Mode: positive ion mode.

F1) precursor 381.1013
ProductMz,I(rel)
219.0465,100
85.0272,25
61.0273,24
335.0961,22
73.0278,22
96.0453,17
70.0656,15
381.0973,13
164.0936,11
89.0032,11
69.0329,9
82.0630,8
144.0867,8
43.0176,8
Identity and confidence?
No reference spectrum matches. Formula: undetermined. Losses from the precursor: C6H10O5 to 219.0465. Low-mass fragments fit 73.0278 C3H5O2+, 70.0656 C4H8N+, 43.0176 C2H3O+. Retention 18.4 min.

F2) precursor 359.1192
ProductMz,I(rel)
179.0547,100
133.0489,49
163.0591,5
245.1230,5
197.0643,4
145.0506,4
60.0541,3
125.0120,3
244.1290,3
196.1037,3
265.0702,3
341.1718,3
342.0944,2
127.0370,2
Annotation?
C12H23O12+; most likely C12H22O12 as [M+H]+. No structure assigned. A better scan would help confirm this. (p = 0.84). Retention 18.4 min.
Assigned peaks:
- 133.0489 C5H9O4+
- 163.0591 C6H11O5+
- 179.0547 C6H11O6+
Chance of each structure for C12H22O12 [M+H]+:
- Lactobionic acid, O=C(O)C(O)C(O)C(OC1OC(CO)C(O)C(O)C1O)C(O)CO, p=11%
- melibionic acid, O=C(O)C(O)C(O)C(O)C(O)COC1OC(CO)C(O)C(O)C1O, p=4%
- none of these, p=85%

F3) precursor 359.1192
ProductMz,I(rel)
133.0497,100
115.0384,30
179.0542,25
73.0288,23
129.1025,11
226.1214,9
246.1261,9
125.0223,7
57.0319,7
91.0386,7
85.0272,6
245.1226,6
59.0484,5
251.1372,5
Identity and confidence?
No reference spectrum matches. Formula: undetermined. Losses from the precursor: C6H12O6 to 179.0542. Low-mass fragments fit 129.1025 C6H13N2O+, 115.0384 C5H7O3+, 91.0386 C3H7O3+, 73.0288 C3H5O2+, 59.0484 C3H7O+. Retention 18.4 min.

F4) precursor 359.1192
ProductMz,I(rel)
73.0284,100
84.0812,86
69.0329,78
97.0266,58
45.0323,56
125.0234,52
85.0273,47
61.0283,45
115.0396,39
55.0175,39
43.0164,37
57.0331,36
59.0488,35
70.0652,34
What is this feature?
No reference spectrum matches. Formula: undetermined. Low-mass fragments fit 125.0234 C6H5O3+, 84.0812 C5H10N+, 73.0284 C3H5O2+, 70.0652 C4H8N+, 61.0283 C2H5O2+, 59.0488 C3H7O+, 57.0331 C3H5O+, 55.0175 C3H3O+. Retention 18.4 min.

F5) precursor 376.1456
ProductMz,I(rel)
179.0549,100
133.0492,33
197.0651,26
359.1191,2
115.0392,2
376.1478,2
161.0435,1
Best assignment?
[M+NH4]+ of C12H22O12; probably Lactobionic acid, O=C(O)C(O)C(O)C(OC1OC(CO)C(O)C(O)C1O)C(O)CO or a near isomer. (p = 0.85). Retention 18.5 min.
Assigned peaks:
- 133.0492 C5H9O4+
- 179.0549 C6H11O6+
- 197.0651 C6H13O7+
- 376.1478 C12H26NO12+ precursor
Chance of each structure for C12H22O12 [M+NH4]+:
- Lactobionic acid, O=C(O)C(O)C(O)C(OC1OC(CO)C(O)C(O)C1O)C(O)CO, p=85%
- none of these, p=15%

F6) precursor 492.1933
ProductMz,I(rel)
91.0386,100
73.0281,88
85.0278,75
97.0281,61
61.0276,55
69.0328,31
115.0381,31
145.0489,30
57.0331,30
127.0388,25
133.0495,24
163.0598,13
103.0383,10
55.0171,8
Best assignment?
[M+NH4]+ of C17H30O15; a weak lead is OCC1OC(OC2OC(COC3OCC(O)C(O)C3O)C(O)C(O)C2O)C(O)C(O)C1O or something close to it. Likely class: Organooxygen compounds. (p = 0.52). Retention 18.5 min.
Assigned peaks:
- 55.0171 C3H3O+
- 57.0331 C3H5O+
- 61.0276 C2H5O2+
- 69.0328 C4H5O+
- 73.0281 C3H5O2+
- 85.0278 C4H5O2+
- 91.0386 C3H7O3+
- 97.0281 C5H5O2+
- 103.0383 C4H7O3+
- 115.0381 C5H7O3+
- 127.0388 C6H7O3+
- 133.0495 C5H9O4+
- 145.0489 C6H9O4+
- 163.0598 C6H11O5+
Chance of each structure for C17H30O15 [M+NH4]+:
- OCC1OC(OC2C(O)OC(COC3OCC(O)C(O)C3O)C(O)C2O)C(O)C(O)C1O, p=9%
- OCC1OC(OC2OC(COC3OCC(O)C(O)C3O)C(O)C(O)C2O)C(O)C(O)C1O, p=8%
- OCC1OC(OC2C(COC3OCC(O)C(O)C3O)OC(O)C(O)C2O)C(O)C(O)C1O, p=6%
- OCC1OC(OC2C(O)C(CO)OC(O)C2OC2OCC(O)C(O)C2O)C(O)C(O)C1O, p=4%
- none of these, p=73%

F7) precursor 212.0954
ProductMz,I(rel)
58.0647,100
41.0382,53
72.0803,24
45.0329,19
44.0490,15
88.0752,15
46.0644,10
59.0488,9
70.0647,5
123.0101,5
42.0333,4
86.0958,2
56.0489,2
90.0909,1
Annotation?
[M]+ of C7H18NO4S, probably C[N+](C)(CCO)CCCS(=O)(=O)[O-]. (p = 0.81). Retention 18.7 min.
Assigned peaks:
- 41.0382 C3H5+
- 44.0490 C2H6N+
- 45.0329 C2H5O+
- 46.0644 C2H8N+
- 58.0647 C3H8N+ dimethyliminium
- 59.0488 C3H7O+
- 70.0647 C4H8N+
- 72.0803 C4H10N+
- 88.0752 C4H10NO+
- 123.0101 C3H7O3S+
Chance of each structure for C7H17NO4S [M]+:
- C[N+](C)(CCO)CCCS(=O)(=O)[O-], p=81%
- none of these, p=19%

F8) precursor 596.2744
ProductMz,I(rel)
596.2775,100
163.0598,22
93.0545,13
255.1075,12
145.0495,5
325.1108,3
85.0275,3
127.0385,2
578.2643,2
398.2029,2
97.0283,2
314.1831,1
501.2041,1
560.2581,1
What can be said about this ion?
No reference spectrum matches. Formula: undetermined. Low-mass fragments fit 163.0598 C6H11O5+, 127.0385 C6H7O3+, 97.0283 C5H5O2+, 93.0545 C3H9O3+, 85.0275 C4H5O2+. Retention 18.9 min.

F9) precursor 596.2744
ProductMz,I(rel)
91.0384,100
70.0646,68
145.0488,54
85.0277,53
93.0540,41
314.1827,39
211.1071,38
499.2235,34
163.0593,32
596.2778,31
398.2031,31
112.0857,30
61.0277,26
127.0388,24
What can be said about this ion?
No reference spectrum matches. Formula: undetermined. Low-mass fragments fit 127.0388 C6H7O3+, 93.0540 C3H9O3+, 91.0384 C3H7O3+, 85.0277 C4H5O2+, 70.0646 C4H8N+, 61.0277 C2H5O2+. Retention 18.9 min.

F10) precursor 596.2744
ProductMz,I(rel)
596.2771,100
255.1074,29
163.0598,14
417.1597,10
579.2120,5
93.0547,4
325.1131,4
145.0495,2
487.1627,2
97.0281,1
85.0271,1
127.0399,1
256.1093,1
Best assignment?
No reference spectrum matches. Formula: undetermined. Low-mass fragments fit 163.0598 C6H11O5+, 93.0547 C3H9O3+. Retention 18.9 min.

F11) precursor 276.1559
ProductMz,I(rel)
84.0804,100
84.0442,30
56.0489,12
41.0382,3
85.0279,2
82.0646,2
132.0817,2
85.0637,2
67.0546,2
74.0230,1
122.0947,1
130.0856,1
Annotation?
[M+H]+ of C11H21N3O5; a weak lead is lysylglutamic acid, NCCCCC(N)C(=O)NC(CCC(=O)O)C(=O)O or something close to it. (p = 0.51). Retention 19.0 min.
Assigned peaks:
- 56.0489 C3H6N+
- 84.0442 C4H6NO+
- 84.0804 C5H10N+
Chance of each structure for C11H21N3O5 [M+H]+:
- lysylglutamic acid, NCCCCC(N)C(=O)NC(CCC(=O)O)C(=O)O, p=51%
- gamma-Glutamyllysine, NCCCCC(NC(=O)CCC(N)C(=O)O)C(=O)O, p=3%
- none of these, p=46%

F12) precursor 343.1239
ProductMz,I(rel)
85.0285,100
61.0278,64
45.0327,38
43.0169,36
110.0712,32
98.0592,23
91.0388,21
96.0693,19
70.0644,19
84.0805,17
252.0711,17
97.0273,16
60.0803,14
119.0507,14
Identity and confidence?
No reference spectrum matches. Formula: undetermined. Low-mass fragments fit 110.0712 C5H8N3+, 91.0388 C3H7O3+, 85.0285 C4H5O2+, 84.0805 C5H10N+, 70.0644 C4H8N+, 61.0278 C2H5O2+, 60.0803 C3H10N+, 45.0327 C2H5O+. Retention 19.0 min.

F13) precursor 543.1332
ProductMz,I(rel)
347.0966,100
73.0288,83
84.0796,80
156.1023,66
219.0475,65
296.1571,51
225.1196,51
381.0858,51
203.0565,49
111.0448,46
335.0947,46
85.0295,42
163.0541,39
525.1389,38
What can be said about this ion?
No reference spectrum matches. Formula: undetermined. Low-mass fragments fit 73.0288 C3H5O2+. Retention 19.0 min.

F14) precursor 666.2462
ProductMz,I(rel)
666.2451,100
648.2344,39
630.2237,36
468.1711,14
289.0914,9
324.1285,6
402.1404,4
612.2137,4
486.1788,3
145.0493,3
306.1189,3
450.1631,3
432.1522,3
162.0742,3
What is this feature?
Tentative composition C24H44NO20+. (p = 0.52). Retention 19.1 min.
Assigned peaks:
- 145.0493 C6H9O4+
- 289.0914 C12H17O8+
- 324.1285 C12H22NO9+
- 468.1711 C18H30NO13+
- 486.1788 C18H32NO14+
- 612.2137 C24H38NO17+
- 630.2237 C24H40NO18+
- 648.2344 C24H42NO19+
- 666.2451 C24H44NO20+ precursor

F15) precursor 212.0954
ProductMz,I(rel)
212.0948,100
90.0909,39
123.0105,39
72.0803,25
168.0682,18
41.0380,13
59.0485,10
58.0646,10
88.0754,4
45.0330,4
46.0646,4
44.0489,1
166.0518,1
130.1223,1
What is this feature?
Composition C7H18NO4S+; not identified further. Likely class: Organic sulfonic acids and derivatives. (p = 1.00). Retention 19.1 min.
Assigned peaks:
- 41.0380 C3H5+
- 45.0330 C2H5O+
- 46.0646 C2H8N+
- 58.0646 C3H8N+
- 59.0485 C3H7O+
- 72.0803 C4H10N+
- 88.0754 C4H10NO+
- 90.0909 C4H12NO+
- 123.0105 C3H7O3S+
- 168.0682 C5H14NO3S+
- 212.0948 C7H18NO4S+ precursor
Chance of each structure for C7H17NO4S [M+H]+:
- C[N+](C)(CCO)CCCS(=O)(=O)[O-], p=30%
- none of these, p=70%

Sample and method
Organism: Mus musculus
Instrument: Agilent 6545 series quadrupole
Mouse group: A
Strain: C57BL/6
Time: day 9
Material: feces
Project: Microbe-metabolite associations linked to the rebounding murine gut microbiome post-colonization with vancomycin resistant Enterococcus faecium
